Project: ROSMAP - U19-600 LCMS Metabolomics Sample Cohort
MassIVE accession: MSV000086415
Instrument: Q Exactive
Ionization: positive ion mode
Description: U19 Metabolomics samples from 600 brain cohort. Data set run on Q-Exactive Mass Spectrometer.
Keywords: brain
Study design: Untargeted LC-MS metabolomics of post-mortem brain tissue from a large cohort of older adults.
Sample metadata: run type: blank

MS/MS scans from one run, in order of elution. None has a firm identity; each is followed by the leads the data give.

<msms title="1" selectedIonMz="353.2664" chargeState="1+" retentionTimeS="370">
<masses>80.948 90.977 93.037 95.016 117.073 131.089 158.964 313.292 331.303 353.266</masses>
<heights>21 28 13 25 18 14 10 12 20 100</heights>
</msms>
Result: Unknown.

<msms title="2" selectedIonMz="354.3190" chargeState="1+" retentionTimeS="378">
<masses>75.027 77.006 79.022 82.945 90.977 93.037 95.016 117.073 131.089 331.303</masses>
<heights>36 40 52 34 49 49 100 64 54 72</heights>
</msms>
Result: Not annotated.

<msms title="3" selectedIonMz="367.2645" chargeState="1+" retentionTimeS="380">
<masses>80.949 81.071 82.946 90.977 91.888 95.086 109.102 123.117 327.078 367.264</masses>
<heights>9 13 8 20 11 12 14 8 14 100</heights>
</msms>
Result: By mass alone: 123.117 C9H15+, 109.102 C8H13+, 95.086 C7H11+, 81.071 C6H9+.

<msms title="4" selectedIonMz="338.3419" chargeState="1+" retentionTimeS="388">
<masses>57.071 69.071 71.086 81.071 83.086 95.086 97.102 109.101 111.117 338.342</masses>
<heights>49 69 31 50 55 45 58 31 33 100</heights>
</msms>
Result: A weak lead: FA 22:1 amide, C22H43NO, [M+H]+.
Peaks:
57.071 C4H9+
69.071 C5H9+
71.086 C5H11+
81.071 C6H9+
83.086 C6H11+
95.086 C7H11+
97.102 C7H13+
109.101 C8H13+
111.117 C8H15+
338.342 C22H44NO+ precursor

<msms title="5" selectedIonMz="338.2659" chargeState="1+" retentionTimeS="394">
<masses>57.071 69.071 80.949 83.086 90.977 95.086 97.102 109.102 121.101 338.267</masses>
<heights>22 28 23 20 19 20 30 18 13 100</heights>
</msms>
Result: Best ion formula, uncertain: C18H37NNaO3+. This ion alone may not settle the call.
Peaks:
57.071 C4H9+
69.071 C5H9+
83.086 C6H11+
95.086 C7H11+
97.102 C7H13+
109.102 C8H13+
121.101 C9H13+
338.267 C18H37NNaO3+ precursor

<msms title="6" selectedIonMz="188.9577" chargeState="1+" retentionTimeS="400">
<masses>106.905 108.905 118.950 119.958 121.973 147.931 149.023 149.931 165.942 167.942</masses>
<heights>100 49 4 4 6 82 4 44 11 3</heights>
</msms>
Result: Likely inorganic or metal-containing ion.

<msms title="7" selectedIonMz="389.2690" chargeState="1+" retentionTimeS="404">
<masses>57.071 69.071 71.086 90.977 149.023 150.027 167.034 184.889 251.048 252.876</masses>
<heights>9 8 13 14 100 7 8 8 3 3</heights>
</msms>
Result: C24H37O4+; most likely C24H36O4 as [M+H]+. No structure assigned.
Peaks:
57.071 C4H9+
69.071 C5H9+
71.086 C5H11+
149.023 C8H5O3+
167.034 C8H7O4+
Candidates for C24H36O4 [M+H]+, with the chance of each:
2-O-(2-cyclohexylethyl) 1-O-octyl benzene-1,2-dicarboxylate, CCCCCCCCOC(=O)c1ccccc1C(=O)OCCC1CCCCC1, p=0.13
CCCCC(CC)COC(=O)c1ccccc1C(=O)OCCC1CCCCC1, p=0.13
2-O-(2-ethylcyclohexyl) 1-O-octyl benzene-1,2-dicarboxylate, CCCCCCCCOC(=O)c1ccccc1C(=O)OC1CCCCC1CC, p=0.05
not listed, p=0.69

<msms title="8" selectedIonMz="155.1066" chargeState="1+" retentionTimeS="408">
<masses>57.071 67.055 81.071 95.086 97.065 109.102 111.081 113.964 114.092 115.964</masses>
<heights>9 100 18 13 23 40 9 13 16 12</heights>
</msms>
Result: C9H15O2+; most likely C9H14O2 as [M+H]+. No structure assigned.
Peaks:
57.071 C4H9+ (loss of C5H6O2)
67.055 C5H7+ (loss of C4H8O2)
81.071 C6H9+ (loss of C3H6O2)
95.086 C7H11+ (loss of C2H4O2)
97.065 C6H9O+ (loss of C3H6O)
109.102 C8H13+ (loss of CH2O2)
111.081 C7H11O+ (loss of C2H4O)

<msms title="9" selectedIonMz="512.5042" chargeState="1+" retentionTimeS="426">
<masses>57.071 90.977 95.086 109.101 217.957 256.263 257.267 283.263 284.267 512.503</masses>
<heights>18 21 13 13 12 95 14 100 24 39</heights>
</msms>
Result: C32H66NO3+; most likely C32H65NO3 as [M+H]+. No structure assigned.

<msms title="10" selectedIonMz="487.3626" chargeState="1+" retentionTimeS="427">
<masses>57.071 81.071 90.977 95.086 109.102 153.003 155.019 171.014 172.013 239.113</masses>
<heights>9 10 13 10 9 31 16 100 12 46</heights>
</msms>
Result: By mass alone: 109.102 C8H13+, 95.086 C7H11+.

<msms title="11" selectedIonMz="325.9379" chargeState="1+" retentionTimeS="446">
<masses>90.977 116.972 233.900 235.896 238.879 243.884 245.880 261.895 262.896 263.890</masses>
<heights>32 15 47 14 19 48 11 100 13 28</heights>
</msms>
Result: Likely inorganic or metal-containing ion.

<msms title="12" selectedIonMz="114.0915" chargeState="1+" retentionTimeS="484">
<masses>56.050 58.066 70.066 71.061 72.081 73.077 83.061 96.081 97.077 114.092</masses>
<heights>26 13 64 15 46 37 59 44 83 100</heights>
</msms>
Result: C6H12NO+; most likely C6H11NO as [M+H]+. No structure assigned.
Peaks:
56.050 C3H6N+ (loss of C3H6O)
58.066 C3H8N+ (loss of C3H4O)
70.066 C4H8N+ (loss of C2H4O)
72.081 C4H10N+ (loss of C2H2O)
96.081 C6H10N+ (loss of H2O)
114.092 C6H12NO+ precursor
Candidates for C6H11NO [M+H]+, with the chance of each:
Caprolactam, OC1=NCCCCC1, p=0.40
3-iminohexan-2-one, CCCC(=N)C(C)=O, p=0.04
not listed, p=0.56

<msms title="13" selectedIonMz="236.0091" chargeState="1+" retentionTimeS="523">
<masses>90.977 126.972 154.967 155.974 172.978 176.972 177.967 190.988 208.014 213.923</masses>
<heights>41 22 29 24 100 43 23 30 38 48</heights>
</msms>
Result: Likely inorganic or metal-containing ion.
